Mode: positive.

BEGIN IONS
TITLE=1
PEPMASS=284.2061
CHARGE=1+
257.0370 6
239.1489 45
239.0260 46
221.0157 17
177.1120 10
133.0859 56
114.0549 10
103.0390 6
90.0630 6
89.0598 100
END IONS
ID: Tentatively 3,6,9,12,15-Pentaoxaheptadecan-1-ol, CCOCCOCCOCCOCCOCCO (C12H26O6, [M+NH4]+). Likely class: Organooxygen compounds. (p = 0.51). Eluted at 1.1 min.
Chance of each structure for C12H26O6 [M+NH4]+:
  3,6,9,12,15-Pentaoxaheptadecan-1-ol, CCOCCOCCOCCOCCOCCO (51%)
  something else (49%)
Fragment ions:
  m/z 89.0598 C4H9O2+
  m/z 103.0390 C4H7O3+
  m/z 239.1489 C10H23O6+

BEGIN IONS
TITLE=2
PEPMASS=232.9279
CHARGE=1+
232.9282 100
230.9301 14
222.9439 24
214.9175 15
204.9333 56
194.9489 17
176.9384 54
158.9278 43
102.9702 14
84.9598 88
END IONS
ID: Likely inorganic or metal-containing ion. (p = 0.80). Eluted at 1.2 min.

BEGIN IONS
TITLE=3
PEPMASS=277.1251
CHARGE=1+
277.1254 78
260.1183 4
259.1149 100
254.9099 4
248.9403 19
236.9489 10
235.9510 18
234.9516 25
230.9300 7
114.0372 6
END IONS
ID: Tentative composition C10H22NaO7+. This ion alone may not settle the call. (p = 0.69). Eluted at 1.1 min.
Fragment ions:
  m/z 259.1149 C10H20NaO6+
  m/z 277.1254 C10H22NaO7+ (precursor)

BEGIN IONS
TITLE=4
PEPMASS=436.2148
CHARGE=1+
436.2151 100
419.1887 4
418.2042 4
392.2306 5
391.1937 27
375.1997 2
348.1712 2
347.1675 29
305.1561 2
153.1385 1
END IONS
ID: Tentative composition C17H35NNaO10+. (p = 0.51). Eluted at 1.2 min.
Fragment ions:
  m/z 305.1561 C12H26NaO7+
  m/z 347.1675 C14H28NaO8+
  m/z 375.1997 C16H32NaO8+
  m/z 391.1937 C16H32NaO9+
  m/z 418.2042 C17H33NNaO9+
  m/z 419.1887 C17H32NaO10+
  m/z 436.2151 C17H35NNaO10+ (precursor)

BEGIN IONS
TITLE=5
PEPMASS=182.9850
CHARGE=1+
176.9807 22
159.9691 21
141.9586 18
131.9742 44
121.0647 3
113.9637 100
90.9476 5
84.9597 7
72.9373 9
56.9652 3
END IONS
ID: Likely inorganic or metal-containing ion. (p = 0.80). Eluted at 1.0 min.

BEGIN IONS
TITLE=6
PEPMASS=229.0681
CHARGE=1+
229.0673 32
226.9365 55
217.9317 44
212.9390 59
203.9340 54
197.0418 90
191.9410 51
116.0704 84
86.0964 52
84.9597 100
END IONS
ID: Neutral losses: CH4O to 197.0418. Eluted at 1.3 min.

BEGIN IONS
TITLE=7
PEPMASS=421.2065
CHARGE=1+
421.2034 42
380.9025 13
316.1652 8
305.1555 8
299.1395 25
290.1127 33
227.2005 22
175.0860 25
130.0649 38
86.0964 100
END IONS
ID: By mass alone: 130.0649 C9H8N+, 86.0964 C5H12N+. Commonly read as 130.0649 (indole methylene), 86.0964 (leucine or isoleucine immonium), though other structures fit. Eluted at 1.1 min.

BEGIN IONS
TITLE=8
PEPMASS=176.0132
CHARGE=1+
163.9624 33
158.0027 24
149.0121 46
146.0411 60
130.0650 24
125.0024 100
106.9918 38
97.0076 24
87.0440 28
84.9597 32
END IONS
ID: Probably not a sample metabolite as such: calcium adduct ion, CaC6H6N3O+. (p = 0.54). Eluted at 1.2 min.

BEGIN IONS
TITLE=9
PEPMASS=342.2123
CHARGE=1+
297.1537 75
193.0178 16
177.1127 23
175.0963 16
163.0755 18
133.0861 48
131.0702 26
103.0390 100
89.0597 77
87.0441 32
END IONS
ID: [M+NH4]+ of C14H28O8; a weak lead is CCOC(=O)COCCOCCOCCOCCOCCO or something close to it. (p = 0.51). Eluted at 0.9 min.
Chance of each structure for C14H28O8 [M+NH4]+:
  CCOC(=O)COCCOCCOCCOCCOCCO (42%)
  something else (58%)
Fragment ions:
  m/z 87.0441 C4H7O2+
  m/z 89.0597 C4H9O2+
  m/z 103.0390 C4H7O3+
  m/z 131.0702 C6H11O3+
  m/z 163.0755 C10H11O2+
  m/z 175.0963 C8H15O4+
  m/z 177.1127 C8H17O4+
  m/z 297.1537 C12H25O8+

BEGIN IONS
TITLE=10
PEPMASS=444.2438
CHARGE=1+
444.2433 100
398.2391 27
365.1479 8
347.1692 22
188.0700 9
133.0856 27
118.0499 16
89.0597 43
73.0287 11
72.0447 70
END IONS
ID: Tentative composition C18H38NO11+. (p = 0.58). Eluted at 1.0 min.
Chance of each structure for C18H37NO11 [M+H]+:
  NC(C(=O)O)C(O)COCCOCCOCCOCCOCCOCCOCCO (in silico) (14%)
  something else (86%)
Fragment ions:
  m/z 72.0447 C3H6NO+
  m/z 73.0287 C3H5O2+
  m/z 89.0597 C4H9O2+
  m/z 118.0499 C4H8NO3+
  m/z 188.0700 C11H10NO2+
  m/z 347.1692 C16H27O8+
  m/z 398.2391 C17H36NO9+
  m/z 444.2433 C18H38NO11+ (precursor)

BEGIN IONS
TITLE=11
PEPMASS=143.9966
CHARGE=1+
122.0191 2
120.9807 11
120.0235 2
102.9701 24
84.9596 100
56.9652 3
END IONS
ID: Likely inorganic or metal-containing ion. (p = 0.80). Eluted at 1.3 min.

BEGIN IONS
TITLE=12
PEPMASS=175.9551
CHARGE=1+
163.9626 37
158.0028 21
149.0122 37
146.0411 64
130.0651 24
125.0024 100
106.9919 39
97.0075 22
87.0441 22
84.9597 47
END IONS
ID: No confident match or formula. Eluted at 1.4 min.

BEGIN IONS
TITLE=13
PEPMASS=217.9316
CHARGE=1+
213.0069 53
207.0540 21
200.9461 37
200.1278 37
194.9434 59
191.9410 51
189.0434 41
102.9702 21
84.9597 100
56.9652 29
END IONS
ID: Likely inorganic or metal-containing ion. (p = 0.80). Eluted at 1.2 min.

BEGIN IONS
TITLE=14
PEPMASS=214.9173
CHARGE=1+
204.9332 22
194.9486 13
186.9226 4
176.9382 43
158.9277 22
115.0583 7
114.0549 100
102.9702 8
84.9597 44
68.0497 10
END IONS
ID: Likely inorganic or metal-containing ion. (p = 0.80). Eluted at 1.4 min.

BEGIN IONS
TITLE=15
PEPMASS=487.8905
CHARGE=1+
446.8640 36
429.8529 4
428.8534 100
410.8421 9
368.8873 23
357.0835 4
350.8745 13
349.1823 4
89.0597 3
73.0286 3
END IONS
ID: Likely inorganic or metal-containing ion. (p = 0.80). Eluted at 1.1 min.

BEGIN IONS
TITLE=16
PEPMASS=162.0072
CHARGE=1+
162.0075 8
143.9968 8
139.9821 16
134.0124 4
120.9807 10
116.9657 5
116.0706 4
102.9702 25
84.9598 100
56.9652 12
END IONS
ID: Likely metal adduct ion. (p = 0.64). Eluted at 1.0 min.

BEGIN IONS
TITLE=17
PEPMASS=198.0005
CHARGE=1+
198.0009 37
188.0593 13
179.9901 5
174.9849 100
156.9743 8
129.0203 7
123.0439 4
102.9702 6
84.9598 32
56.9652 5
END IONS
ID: Probably not a sample metabolite as such: calcium adduct ion, CaC5H8N3OS+. (p = 0.62). Eluted at 1.0 min.

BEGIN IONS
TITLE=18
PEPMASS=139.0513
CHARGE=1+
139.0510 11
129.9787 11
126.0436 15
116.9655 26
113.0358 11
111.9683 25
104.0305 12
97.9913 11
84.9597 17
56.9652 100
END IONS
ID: Unknown. Eluted at 1.4 min.

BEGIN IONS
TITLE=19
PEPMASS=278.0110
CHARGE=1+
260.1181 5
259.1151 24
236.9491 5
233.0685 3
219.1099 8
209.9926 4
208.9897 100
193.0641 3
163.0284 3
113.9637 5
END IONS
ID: Probably not a sample metabolite as such: iron adduct ion, FeC8H15N2O3Cl+. (p = 0.78). Eluted at 0.9 min.

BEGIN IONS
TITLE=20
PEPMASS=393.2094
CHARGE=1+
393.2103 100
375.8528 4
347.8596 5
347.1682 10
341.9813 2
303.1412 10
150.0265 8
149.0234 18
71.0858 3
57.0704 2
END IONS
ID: Tentatively Octaethylene glycol, OCCOCCOCCOCCOCCOCCOCCOCCO (C16H34O9, [M+Na]+). This ion alone may not settle the call. (p = 0.68). Eluted at 1.2 min.
Fragment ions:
  m/z 57.0704 C4H9+
  m/z 71.0858 C5H11+
  m/z 149.0234 C8H5O3+
  m/z 303.1412 C12H24NaO7+
  m/z 347.1682 C14H28NaO8+
  m/z 393.2103 C16H34NaO9+ (precursor)

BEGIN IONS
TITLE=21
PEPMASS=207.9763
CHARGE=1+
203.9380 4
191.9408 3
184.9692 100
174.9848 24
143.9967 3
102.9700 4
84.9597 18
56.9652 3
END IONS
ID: Likely inorganic or metal-containing ion. (p = 0.80). Eluted at 1.3 min.

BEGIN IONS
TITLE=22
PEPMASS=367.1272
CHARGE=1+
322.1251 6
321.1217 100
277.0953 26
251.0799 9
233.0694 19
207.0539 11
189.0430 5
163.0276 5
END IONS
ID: Tentative composition C18H20N2NaO5+. This ion alone may not settle the call. (p = 0.52). Eluted at 1.2 min.
Fragment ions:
  m/z 189.0430 C11H6N2Na+
  m/z 251.0799 C13H12N2NaO2+
  m/z 277.0953 C15H14N2NaO2+
  m/z 321.1217 C17H18N2NaO3+

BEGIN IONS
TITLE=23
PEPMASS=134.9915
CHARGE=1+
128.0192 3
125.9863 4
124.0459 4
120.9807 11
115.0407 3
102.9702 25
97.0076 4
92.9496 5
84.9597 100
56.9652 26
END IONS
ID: Likely inorganic or metal-containing ion. A better scan would help confirm this. (p = 0.78). Eluted at 1.4 min.

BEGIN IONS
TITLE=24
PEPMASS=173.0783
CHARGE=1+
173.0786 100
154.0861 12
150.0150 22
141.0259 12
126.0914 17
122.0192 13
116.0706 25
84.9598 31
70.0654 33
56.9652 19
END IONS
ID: By mass alone: 116.0706 C5H10NO2+, 70.0654 C4H8N+. Commonly read as 70.0654 (proline immonium), though other structures fit. Eluted at 1.1 min.

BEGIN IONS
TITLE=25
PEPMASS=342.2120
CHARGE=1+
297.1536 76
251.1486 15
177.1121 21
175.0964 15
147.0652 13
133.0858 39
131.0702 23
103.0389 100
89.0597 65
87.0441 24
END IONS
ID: [M+NH4]+ of C14H28O8; a weak lead is CCOC(=O)COCCOCCOCCOCCOCCO or something close to it. (p = 0.51). Eluted at 1.4 min.
Chance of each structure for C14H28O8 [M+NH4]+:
  CCOC(=O)COCCOCCOCCOCCOCCO (42%)
  something else (58%)
Fragment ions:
  m/z 87.0441 C4H7O2+
  m/z 89.0597 C4H9O2+
  m/z 103.0389 C4H7O3+
  m/z 131.0702 C6H11O3+
  m/z 147.0652 C6H11O4+
  m/z 175.0964 C8H15O4+
  m/z 177.1121 C8H17O4+
  m/z 251.1486 C11H23O6+
  m/z 297.1536 C12H25O8+

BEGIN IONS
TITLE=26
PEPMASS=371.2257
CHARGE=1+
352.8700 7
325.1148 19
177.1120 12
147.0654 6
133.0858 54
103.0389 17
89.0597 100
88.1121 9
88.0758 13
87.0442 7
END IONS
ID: Likely Octaethylene glycol, OCCOCCOCCOCCOCCOCCOCCOCCO (C16H34O9, [M+H]+). (p = 0.82). Eluted at 1.3 min.
Chance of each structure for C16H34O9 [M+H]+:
  Octaethylene glycol, OCCOCCOCCOCCOCCOCCOCCOCCO (82%)
  something else (18%)
Fragment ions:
  m/z 87.0442 C4H7O2+
  m/z 89.0597 C4H9O2+ (*CCOCCO)
  m/z 103.0389 C4H7O3+
  m/z 147.0654 C6H11O4+
  m/z 177.1120 C8H17O4+ (*CCOCCOCCOCCO)

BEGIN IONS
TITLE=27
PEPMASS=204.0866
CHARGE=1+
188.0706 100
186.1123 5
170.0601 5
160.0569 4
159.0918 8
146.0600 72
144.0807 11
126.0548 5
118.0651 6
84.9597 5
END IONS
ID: Ion formula C8H14NO5+; adduct and structure open. A better scan would help confirm this. Much of the strong signal is not assigned to this ion. Eluted at 1.1 min.

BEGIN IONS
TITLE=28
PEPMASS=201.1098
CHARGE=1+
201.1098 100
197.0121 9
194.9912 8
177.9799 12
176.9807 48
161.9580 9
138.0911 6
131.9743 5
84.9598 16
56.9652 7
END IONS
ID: Tentative composition C13H14NO+. The selected precursor is its M+1 isotope peak. Eluted at 1.2 min.

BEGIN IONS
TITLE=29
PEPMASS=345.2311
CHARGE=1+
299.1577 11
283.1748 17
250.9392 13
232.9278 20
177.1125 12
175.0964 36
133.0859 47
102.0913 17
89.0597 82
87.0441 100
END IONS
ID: Likely heptaethylene glycol, OCCOCCOCCOCCOCCOCCOCCO (C14H30O8, [M+NH4]+). Likely class: Organooxygen compounds. The selected precursor is its M+1 isotope peak. (p = 0.80). Eluted at 1.2 min.

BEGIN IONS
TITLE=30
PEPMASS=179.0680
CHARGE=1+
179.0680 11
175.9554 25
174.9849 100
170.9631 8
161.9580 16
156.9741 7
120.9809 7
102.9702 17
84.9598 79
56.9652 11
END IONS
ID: Tentative composition C8H12NaO3+. This ion alone may not settle the call. Much of the strong signal is not assigned to this ion. Eluted at 1.1 min.

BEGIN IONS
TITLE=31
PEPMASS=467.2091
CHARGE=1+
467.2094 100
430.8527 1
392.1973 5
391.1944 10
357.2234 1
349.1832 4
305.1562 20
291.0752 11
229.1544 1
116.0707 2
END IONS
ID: C18H36NaO12+; most likely C18H36O12 as [M+Na]+. No structure assigned. A better scan would help confirm this. (p = 0.72). Eluted at 1.0 min.
Chance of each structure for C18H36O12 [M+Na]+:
  OCCOCCOCCOCCOCCOCCOC1OC(CO)C(O)C(O)C1O (in silico) (11%)
  something else (89%)
Fragment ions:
  m/z 305.1562 C12H26NaO7+
  m/z 349.1832 C14H30NaO8+
  m/z 467.2094 C18H36NaO12+ (precursor)

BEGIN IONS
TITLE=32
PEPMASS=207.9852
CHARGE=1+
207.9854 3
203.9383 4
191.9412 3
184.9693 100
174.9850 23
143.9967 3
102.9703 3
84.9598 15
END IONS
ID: Likely inorganic or metal-containing ion. (p = 0.80). Eluted at 1.2 min.

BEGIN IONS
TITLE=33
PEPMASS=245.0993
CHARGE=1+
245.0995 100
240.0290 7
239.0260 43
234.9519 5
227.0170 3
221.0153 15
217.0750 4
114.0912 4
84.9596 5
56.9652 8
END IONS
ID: Ion formula C9H18NaO6+; adduct and structure open. This ion alone may not settle the call. Eluted at 1.0 min.

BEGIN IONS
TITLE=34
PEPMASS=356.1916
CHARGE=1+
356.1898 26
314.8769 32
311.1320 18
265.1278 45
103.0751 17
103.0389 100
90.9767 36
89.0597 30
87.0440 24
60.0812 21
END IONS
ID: Tentative composition C14H30NO9+. (p = 0.66). Eluted at 1.1 min.
Fragment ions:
  m/z 87.0440 C4H7O2+
  m/z 89.0597 C4H9O2+
  m/z 103.0389 C4H7O3+
  m/z 103.0751 C5H11O2+
  m/z 265.1278 C11H21O7+
  m/z 356.1898 C14H30NO9+ (precursor)

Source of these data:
Organism or sample type: Homo sapiens
Acquired on: Q Exactive
Study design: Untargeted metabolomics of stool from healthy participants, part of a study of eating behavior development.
Method: C18 RP-UHPLC, Q Exactive, positive mode
Extract: ethanol-water (9:1)
Material: stool
Clinical group: healthy
Title: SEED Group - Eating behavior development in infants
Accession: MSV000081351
